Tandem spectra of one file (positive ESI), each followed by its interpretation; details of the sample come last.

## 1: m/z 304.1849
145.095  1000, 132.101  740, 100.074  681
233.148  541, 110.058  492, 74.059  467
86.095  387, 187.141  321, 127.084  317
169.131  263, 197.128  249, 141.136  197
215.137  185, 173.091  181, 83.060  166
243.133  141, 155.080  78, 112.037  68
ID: Composition C13H26N3O5+; not identified further. A better scan would help confirm this. tR 68 s.

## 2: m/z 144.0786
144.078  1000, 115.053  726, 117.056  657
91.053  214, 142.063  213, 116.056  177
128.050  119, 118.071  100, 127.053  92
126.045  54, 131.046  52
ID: Losses from the precursor: NH3 to 127.053. No formula scored well. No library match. tR 80 s.

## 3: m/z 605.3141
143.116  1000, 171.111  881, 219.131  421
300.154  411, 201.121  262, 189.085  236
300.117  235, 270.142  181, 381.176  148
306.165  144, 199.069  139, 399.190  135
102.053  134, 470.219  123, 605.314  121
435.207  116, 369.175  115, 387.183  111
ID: C25H45N6O11+; most likely C25H44N6O11 as [M+H]+. No structure assigned. tR 98 s.
Peaks:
605.314 C25H45N6O11+ (precursor)
435.207 C17H31N4O9+
399.190 C22H27N2O5+
306.165 C12H24N3O6+
300.154 C13H22N3O5+

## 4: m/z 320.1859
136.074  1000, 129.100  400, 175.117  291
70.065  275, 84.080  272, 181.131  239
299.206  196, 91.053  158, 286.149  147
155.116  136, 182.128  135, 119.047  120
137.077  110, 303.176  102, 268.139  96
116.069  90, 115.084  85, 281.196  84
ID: Fragments with one fitting formula: 84.080 C5H10N+, 70.065 C4H8N+. Commonly read as 84.080 (lysine or pipecolate immonium), 70.065 (proline immonium), though other structures fit. No formula scored well. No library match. tR 109 s.

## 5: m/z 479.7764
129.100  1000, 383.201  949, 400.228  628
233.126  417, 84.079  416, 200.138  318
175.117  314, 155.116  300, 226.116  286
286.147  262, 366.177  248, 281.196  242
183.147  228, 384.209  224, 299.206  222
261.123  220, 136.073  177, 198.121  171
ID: Fragments with one fitting formula: 84.079 C5H10N+. Commonly read as 84.079 (lysine or pipecolate immonium), though other structures fit. No formula scored well. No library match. tR 109 s.

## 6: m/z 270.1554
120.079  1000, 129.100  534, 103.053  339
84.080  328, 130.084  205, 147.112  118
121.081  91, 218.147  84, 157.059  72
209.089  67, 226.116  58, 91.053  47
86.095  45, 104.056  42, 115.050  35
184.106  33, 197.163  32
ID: Fragments with one fitting formula: 147.112 C6H15N2O2+, 84.080 C5H10N+. Commonly read as 84.080 (lysine or pipecolate immonium), though other structures fit. Ranked ion formulas (unconfirmed): C11H20N5O3+ (score 0.18, explains 75%). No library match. tR 114 s.

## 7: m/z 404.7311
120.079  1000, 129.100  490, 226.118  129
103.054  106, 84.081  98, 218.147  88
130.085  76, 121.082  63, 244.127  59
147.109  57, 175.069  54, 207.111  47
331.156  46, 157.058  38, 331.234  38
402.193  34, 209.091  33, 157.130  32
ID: Fragments with one fitting formula: 103.054 C8H7+, 84.081 C5H10N+. No formula scored well. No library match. tR 114 s.

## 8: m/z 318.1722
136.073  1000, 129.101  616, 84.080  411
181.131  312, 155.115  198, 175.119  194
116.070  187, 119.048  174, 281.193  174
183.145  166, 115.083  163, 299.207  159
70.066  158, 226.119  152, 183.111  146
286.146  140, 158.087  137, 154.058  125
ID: Losses from the precursor: CH4O to 286.146. Fragments with one fitting formula: 116.070 C5H10NO2+, 84.080 C5H10N+, 70.066 C4H8N+. Commonly read as 84.080 (lysine or pipecolate immonium), 70.066 (proline immonium), though other structures fit. No formula scored well. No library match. tR 116 s.

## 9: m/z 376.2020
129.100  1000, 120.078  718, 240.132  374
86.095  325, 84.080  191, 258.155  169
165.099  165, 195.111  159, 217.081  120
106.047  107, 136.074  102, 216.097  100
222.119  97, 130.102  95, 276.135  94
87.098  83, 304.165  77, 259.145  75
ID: Fragments with one fitting formula: 86.095 C5H12N+, 84.080 C5H10N+. Commonly read as 86.095 (leucine or isoleucine immonium), 84.080 (lysine or pipecolate immonium), though other structures fit. No formula scored well. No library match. tR 122 s.

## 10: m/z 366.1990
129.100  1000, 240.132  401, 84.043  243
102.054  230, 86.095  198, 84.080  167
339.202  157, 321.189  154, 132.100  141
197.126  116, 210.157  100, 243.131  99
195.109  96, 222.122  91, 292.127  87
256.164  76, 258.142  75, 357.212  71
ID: Fragments with one fitting formula: 102.054 C4H8NO2+, 86.095 C5H12N+, 84.080 C5H10N+. Commonly read as 86.095 (leucine or isoleucine immonium), 84.080 (lysine or pipecolate immonium), though other structures fit. No formula scored well. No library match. tR 137 s.

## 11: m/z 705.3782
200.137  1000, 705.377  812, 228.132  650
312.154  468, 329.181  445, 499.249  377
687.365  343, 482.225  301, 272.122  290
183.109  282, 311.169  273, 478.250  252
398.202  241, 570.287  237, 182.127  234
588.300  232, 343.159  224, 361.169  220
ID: C29H53N8O12+; most likely C29H52N8O12 as [M+H]+. No structure assigned. tR 139 s.
Peaks:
705.377 C29H53N8O12+ (precursor)
687.365 C29H51N8O11+
228.132 C8H16N6O2+•
182.127 C7H14N6+•

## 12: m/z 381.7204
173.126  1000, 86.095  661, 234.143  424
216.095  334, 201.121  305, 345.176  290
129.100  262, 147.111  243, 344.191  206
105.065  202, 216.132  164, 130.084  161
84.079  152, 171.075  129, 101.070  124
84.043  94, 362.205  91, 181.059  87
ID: Fragments with one fitting formula: 105.065 C3H9N2O2+, 101.070 C4H9N2O+, 86.095 C5H12N+. Commonly read as 86.095 (leucine or isoleucine immonium), though other structures fit. No formula scored well. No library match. tR 139 s.

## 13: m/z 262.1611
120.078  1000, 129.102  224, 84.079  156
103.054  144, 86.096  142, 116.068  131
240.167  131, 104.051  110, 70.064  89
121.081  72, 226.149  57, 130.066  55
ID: Fragments with one fitting formula: 103.054 C8H7+, 86.096 C5H12N+, 84.079 C5H10N+, 70.064 C4H8N+. Commonly read as 84.079 (lysine or pipecolate immonium), though other structures fit. No formula scored well. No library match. tR 141 s.

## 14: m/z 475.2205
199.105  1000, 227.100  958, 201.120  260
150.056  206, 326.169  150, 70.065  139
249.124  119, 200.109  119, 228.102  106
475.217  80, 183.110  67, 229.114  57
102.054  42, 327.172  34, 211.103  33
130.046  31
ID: C20H35N4O7S+; most likely C20H34N4O7S as [M+H]+. No structure assigned. tR 144 s.
Candidates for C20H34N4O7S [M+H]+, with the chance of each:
23% CSCCC(NC(=O)C(NC(=O)C(CCC(=O)O)NC(=O)C1CCCN1)C(C)C)C(=O)O (in silico)
77% other
Peaks:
475.217 C20H35N4O7S+ (precursor)
249.124 C13H17N2O3+
229.114 C5H17N4O6+
150.056 C8H8NO2+
102.054 C4H8NO2+
70.065 C4H8N+

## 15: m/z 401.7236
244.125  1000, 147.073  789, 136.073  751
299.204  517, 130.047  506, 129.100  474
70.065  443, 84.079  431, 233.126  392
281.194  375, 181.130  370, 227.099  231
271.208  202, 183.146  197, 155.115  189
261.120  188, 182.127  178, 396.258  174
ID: Fragments with one fitting formula: 84.079 C5H10N+, 70.065 C4H8N+. Commonly read as 84.079 (lysine or pipecolate immonium), 70.065 (proline immonium), though other structures fit. No formula scored well. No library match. tR 148 s.

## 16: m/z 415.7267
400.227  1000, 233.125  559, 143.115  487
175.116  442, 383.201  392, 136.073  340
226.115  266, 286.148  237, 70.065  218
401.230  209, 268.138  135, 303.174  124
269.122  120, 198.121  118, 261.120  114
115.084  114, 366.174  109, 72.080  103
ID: Fragments with one fitting formula: 72.080 C4H10N+, 70.065 C4H8N+. Commonly read as 70.065 (proline immonium), though other structures fit. No formula scored well. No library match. tR 150 s.

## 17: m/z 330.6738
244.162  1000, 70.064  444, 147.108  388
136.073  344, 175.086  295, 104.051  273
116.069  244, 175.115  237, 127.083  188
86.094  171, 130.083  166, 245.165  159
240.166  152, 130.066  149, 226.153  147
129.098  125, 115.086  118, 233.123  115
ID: Fragments with one fitting formula: 130.066 C9H8N+, 115.086 C5H11N2O+, 70.064 C4H8N+. Commonly read as 70.064 (proline immonium), though other structures fit. No formula scored well. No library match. tR 150 s.

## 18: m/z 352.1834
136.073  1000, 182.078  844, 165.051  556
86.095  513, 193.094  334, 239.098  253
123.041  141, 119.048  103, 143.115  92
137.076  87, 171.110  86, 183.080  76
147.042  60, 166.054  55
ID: Tentatively Leu-Gly-Tyr, CC(C)CC(N)C(=O)NCC(=O)NC(Cc1ccc(O)cc1)C(=O)O or a related isomer (C17H25N3O5, [M+H]+). Likely class: Polypeptides. tR 151 s.
Candidates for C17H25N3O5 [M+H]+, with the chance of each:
51% Leu-Gly-Tyr, CC(C)CC(N)C(=O)NCC(=O)NC(Cc1ccc(O)cc1)C(=O)O
7% Ile-Gly-Tyr, CCC(C)C(N)C(=O)NCC(=O)NC(Cc1ccc(O)cc1)C(=O)O
4% Gly-Leu-Tyr, CC(C)CC(NC(=O)CN)C(=O)NC(Cc1ccc(O)cc1)C(=O)O
38% other
Peaks:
182.078 C4H12N3O5+
165.051 C4H9N2O5+
123.041 C2H7N2O4+

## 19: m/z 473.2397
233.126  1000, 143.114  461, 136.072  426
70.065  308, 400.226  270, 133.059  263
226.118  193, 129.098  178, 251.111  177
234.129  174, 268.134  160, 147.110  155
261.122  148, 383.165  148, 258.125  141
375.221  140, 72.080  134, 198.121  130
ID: Fragments with one fitting formula: 72.080 C4H10N+, 70.065 C4H8N+. Commonly read as 70.065 (proline immonium), though other structures fit. No formula scored well. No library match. tR 152 s.

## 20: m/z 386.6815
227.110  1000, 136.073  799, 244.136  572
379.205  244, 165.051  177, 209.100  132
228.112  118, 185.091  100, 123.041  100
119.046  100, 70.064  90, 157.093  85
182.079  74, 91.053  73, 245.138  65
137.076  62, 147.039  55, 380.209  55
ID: Fragments with one fitting formula: 70.064 C4H8N+. No formula scored well. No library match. tR 153 s.

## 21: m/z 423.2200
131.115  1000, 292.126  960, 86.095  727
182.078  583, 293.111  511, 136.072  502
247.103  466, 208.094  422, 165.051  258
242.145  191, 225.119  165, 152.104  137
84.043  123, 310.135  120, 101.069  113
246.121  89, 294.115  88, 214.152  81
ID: Composition C20H31N4O6+; not identified further. tR 154 s.
Peaks:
293.111 C14H17N2O5+
247.103 C8H15N4O5+
225.119 C6H17N4O5+
165.051 C4H9N2O5+
152.104 C7H12N4+•

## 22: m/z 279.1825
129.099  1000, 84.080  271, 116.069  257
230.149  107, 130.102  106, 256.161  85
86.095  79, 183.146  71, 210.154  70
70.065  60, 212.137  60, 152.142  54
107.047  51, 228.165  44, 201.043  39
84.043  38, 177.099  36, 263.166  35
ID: Fragments with one fitting formula: 86.095 C5H12N+, 84.080 C5H10N+, 70.065 C4H8N+. Commonly read as 84.080 (lysine or pipecolate immonium), though other structures fit. No formula scored well. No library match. tR 154 s.

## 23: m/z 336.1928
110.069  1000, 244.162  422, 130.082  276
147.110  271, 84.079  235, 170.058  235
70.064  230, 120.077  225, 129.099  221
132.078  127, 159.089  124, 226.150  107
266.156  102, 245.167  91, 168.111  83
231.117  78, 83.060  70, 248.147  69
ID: Fragments with one fitting formula: 83.060 C4H7N2+, 70.064 C4H8N+. Commonly read as 70.064 (proline immonium), though other structures fit. No formula scored well. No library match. tR 158 s.

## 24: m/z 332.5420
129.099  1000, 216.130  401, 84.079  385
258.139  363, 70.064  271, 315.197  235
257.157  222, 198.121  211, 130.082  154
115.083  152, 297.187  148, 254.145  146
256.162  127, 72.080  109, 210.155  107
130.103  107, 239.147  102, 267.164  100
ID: Fragments with one fitting formula: 84.079 C5H10N+, 72.080 C4H10N+, 70.064 C4H8N+. Commonly read as 84.079 (lysine or pipecolate immonium), 70.064 (proline immonium), though other structures fit. No formula scored well. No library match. tR 160 s.

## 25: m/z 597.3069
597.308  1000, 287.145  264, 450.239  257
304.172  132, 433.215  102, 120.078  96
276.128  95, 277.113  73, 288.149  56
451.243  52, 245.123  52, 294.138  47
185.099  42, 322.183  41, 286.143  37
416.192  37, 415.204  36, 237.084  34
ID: No formula scored well. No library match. tR 162 s.

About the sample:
Sample origin: Mus musculus
MS platform: impact
Study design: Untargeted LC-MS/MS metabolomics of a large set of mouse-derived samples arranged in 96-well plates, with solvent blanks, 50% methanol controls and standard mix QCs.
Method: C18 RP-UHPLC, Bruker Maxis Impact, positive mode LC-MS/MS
